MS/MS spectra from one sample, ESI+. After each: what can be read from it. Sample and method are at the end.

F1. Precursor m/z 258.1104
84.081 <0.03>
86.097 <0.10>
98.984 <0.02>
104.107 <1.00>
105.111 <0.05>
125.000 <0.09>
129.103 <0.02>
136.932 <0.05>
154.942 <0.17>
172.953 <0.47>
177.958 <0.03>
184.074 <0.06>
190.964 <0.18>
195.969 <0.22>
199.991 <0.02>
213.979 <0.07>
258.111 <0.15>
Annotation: Tentative composition C8H21NO6P+. (p = 0.85). tR 0.5 min.
Peak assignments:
258.111: precursor
184.074: C5H15NO4P+
125.000: C2H6O4P+
104.107: C5H14NO+
86.097: C5H12N+

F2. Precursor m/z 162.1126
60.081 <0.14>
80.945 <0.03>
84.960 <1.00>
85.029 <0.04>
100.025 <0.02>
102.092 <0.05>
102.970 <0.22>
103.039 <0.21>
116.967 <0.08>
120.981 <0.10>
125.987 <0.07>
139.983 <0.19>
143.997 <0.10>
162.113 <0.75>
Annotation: The ion is C7H16NO3+. Much of the strong signal is not assigned to this ion. tR 0.8 min.

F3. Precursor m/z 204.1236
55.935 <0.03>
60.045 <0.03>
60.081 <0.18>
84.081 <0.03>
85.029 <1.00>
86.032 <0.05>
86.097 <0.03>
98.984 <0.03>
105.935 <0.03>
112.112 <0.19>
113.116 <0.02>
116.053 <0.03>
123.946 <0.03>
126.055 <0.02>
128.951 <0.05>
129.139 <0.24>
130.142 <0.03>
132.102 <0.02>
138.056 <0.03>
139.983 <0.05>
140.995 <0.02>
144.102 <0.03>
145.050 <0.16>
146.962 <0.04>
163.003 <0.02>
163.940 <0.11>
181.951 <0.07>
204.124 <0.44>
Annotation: [M]+ of C9H18NO4; a weak lead is Acetylcarnitine, CC(=O)OC(CC(=O)O)C[N+](C)(C)C or something close to it. (p = 0.67). tR 0.6 min.
Peak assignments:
204.124: precursor
145.050: C6H9O4+
112.112: C7H14N+
85.029: C4H5O2+
60.081: C3H10N+
Ranked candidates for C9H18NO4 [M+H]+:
Acetylcarnitine, CC(=O)OC(CC(=O)O)C[N+](C)(C)C 0.30
something else 0.70

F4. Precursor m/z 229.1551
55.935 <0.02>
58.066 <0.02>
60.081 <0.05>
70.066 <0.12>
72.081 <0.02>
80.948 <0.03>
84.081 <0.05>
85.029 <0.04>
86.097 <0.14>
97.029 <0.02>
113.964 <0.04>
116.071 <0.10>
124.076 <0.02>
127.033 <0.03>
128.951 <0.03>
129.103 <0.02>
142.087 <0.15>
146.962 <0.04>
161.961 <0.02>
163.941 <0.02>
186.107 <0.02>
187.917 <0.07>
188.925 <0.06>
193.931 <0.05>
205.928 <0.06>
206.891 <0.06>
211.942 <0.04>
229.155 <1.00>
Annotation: Ion C11H21N2O3+, likely [M+H]+ of C11H20N2O3; structure open. (p = 0.78). tR 0.7 min.
Peak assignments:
229.155: precursor
142.087: C7H12NO2+
129.103: C6H13N2O+
124.076: C7H10NO+
116.071: C5H10NO2+
97.029: C5H5O2+
86.097: C5H12N+
85.029: C4H5O2+
84.081: C5H10N+
72.081: C4H10N+
70.066: C4H8N+
60.081: C3H10N+
58.066: C3H8N+

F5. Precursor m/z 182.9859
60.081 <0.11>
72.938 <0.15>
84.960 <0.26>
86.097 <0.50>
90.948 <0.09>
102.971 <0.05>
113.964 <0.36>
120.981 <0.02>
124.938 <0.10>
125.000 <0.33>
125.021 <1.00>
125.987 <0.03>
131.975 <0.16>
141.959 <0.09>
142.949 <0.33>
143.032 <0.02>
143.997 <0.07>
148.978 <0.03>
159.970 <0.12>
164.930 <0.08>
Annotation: Likely inorganic or metal-containing ion. (p = 0.80). tR 0.2 min.

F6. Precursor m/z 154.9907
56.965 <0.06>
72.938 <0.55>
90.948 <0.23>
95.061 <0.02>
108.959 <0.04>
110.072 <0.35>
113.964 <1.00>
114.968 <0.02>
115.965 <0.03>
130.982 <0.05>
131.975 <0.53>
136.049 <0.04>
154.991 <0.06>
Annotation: Likely inorganic or metal-containing ion. (p = 0.80). tR 0.5 min.

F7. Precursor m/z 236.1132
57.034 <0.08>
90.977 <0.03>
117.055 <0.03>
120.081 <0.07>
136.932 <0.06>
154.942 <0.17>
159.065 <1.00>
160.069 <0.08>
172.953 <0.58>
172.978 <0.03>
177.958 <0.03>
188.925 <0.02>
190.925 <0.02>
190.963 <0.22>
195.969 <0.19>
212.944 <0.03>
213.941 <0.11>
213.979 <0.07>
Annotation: Likely triacetin, CC(=O)OCC(COC(C)=O)OC(C)=O (C9H14O6, [M+NH4]+). Much of the strong signal is not assigned to this ion. tR 0.6 min.

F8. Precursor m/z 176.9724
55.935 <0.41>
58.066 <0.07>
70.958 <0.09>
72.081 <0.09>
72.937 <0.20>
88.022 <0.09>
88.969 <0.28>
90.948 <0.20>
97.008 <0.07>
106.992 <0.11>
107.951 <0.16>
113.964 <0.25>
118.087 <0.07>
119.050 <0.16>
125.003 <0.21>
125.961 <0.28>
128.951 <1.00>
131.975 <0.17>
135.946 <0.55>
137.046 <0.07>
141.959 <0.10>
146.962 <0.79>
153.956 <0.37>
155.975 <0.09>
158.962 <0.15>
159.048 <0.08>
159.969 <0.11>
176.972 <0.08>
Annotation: Likely inorganic or metal-containing ion. (p = 0.80). tR 0.8 min.

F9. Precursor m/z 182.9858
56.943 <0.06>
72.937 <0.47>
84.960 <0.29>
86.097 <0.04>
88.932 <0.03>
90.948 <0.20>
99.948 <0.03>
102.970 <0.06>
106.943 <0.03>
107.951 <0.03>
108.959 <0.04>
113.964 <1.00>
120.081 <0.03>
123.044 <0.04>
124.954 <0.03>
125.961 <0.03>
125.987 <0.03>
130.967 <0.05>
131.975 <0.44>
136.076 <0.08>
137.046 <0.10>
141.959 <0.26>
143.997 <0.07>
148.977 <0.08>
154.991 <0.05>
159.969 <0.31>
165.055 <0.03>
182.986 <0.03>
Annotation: Likely inorganic or metal-containing ion. (p = 0.80). tR 0.5 min.

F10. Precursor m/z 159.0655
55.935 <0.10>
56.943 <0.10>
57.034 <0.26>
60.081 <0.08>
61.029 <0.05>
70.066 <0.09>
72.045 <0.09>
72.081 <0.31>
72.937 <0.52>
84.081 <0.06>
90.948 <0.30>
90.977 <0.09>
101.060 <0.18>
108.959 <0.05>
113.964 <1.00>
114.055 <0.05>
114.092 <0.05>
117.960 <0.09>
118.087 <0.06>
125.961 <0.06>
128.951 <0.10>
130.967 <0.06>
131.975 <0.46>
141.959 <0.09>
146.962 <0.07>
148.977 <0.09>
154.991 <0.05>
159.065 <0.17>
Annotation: The ion is C7H11O4+. May be an in-source fragment. Much of the strong signal is not assigned to this ion. tR 0.4 min.

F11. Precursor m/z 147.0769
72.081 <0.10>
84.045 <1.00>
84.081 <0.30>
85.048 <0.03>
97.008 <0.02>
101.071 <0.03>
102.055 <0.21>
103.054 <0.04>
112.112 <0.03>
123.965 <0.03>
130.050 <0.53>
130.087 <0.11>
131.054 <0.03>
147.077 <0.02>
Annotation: Likely Glutamine, NC(=O)CCC(N)C(=O)O (C5H10N2O3, [M+H]+). Class: Carboxylic acids and derivatives. (p = 0.88). tR 0.6 min.
Peak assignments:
147.077: precursor
130.050: C5H8NO3+
102.055: C4H8NO2+
84.045: C4H6NO+
72.081: C4H10N+
Ranked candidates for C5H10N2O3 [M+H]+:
Glutamine, NC(=O)CCC(N)C(=O)O 0.88
something else 0.12

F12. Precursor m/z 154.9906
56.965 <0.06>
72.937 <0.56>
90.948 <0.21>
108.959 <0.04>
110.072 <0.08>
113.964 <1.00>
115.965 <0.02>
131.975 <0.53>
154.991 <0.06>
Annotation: Likely inorganic or metal-containing ion. (p = 0.80). tR 0.7 min.

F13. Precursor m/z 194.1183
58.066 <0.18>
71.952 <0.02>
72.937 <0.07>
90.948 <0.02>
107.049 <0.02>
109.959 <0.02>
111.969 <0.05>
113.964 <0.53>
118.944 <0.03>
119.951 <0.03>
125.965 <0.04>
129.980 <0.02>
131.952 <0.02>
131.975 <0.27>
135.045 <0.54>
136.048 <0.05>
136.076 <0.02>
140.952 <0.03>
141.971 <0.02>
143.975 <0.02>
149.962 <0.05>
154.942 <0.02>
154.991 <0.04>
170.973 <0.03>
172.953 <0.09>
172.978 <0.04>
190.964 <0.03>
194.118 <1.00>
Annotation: Ion C11H16NO2+, likely [M+H]+ of C11H15NO2; structure open. tR 0.7 min.

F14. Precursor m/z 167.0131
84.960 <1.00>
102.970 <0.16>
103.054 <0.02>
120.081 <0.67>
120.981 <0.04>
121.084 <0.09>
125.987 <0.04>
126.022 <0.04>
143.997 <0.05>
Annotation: Likely calcium adduct ion: CaC5H7N2O2+. (p = 0.86). tR 0.6 min.

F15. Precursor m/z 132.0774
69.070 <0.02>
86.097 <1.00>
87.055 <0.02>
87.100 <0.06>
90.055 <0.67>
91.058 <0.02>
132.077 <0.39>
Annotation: The ion is C4H10N3O2+. tR 0.5 min.

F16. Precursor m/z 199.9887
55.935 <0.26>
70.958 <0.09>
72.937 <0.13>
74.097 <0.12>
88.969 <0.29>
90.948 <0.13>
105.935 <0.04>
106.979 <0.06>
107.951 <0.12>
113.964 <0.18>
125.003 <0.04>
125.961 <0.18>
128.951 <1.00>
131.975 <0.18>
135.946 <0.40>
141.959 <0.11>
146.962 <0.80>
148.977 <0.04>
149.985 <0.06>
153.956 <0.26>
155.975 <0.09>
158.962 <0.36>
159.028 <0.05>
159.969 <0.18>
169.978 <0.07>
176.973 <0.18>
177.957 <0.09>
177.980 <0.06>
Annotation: Likely inorganic or metal-containing ion. (p = 0.80). tR 0.5 min.

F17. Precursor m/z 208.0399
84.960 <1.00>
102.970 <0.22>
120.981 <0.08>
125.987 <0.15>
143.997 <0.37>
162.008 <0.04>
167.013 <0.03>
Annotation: Likely calcium adduct ion: CaC7H10N3O2+. (p = 0.80). tR 0.8 min.

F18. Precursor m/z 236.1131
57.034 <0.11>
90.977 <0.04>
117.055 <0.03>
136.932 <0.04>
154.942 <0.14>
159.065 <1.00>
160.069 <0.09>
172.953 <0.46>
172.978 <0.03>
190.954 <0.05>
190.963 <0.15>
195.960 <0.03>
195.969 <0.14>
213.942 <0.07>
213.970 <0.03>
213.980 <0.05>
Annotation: Likely triacetin, CC(=O)OCC(COC(C)=O)OC(C)=O (C9H14O6, [M+NH4]+). (p = 0.72). tR 0.8 min.
Peak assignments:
159.065: C7H11O4+
57.034: C3H5O+
Ranked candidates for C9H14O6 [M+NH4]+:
triacetin, CC(=O)OCC(COC(C)=O)OC(C)=O 0.72
1,1-diacetyloxypropan-2-yl acetate, CC(=O)OC(C)C(OC(C)=O)OC(C)=O 0.05
(5-acetyloxy-1,4-dioxan-2-yl)methyl acetate, CC(=O)OCC1COC(OC(C)=O)CO1 0.03
3,3-diacetyloxypropyl acetate, CC(=O)OCCC(OC(C)=O)OC(C)=O 0.03
something else 0.17

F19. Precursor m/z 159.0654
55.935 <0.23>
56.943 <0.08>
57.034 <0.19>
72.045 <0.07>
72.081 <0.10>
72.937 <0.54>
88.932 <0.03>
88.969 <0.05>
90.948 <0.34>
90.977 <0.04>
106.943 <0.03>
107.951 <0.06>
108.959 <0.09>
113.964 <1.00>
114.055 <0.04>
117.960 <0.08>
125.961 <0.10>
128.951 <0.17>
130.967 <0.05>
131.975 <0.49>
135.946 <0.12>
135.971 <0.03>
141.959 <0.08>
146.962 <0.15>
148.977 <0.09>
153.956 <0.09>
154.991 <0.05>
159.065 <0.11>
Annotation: The ion is C7H11O4+. May be an in-source fragment. Much of the strong signal is not assigned to this ion. tR 0.6 min.

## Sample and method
Sample origin: Mus musculus
Mass spectrometer: Q Exactive
Study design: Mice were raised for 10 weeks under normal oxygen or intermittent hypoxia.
Material: pulmonary artery
Title: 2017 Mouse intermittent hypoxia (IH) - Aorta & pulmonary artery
